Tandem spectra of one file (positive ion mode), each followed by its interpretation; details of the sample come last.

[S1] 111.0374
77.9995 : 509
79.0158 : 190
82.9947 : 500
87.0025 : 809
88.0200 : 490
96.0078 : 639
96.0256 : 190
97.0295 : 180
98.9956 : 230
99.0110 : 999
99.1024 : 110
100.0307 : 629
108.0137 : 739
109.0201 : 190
Unknown. It comes off at 131 s.

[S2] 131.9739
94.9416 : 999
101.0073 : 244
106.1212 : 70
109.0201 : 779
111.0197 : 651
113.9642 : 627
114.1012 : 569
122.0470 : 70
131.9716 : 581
Neutral losses: H2O to 113.9642. It comes off at 257 s.

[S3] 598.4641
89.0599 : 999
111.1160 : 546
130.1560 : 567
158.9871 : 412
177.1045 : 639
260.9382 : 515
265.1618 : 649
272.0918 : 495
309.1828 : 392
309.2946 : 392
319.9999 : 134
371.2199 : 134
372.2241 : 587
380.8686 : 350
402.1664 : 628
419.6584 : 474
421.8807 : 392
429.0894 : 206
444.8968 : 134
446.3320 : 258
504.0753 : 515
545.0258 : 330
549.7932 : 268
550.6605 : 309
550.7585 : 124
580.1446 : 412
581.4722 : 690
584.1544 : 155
No annotation. It comes off at 471 s.

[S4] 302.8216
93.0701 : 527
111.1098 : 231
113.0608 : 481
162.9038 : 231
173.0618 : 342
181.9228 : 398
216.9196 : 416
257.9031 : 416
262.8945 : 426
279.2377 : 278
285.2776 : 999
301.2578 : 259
No annotation. It comes off at 508 s.

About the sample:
Acquired on: maXis
Run details: run type: blank; method: C18 positive ESI, maXis Q-TOF
Project: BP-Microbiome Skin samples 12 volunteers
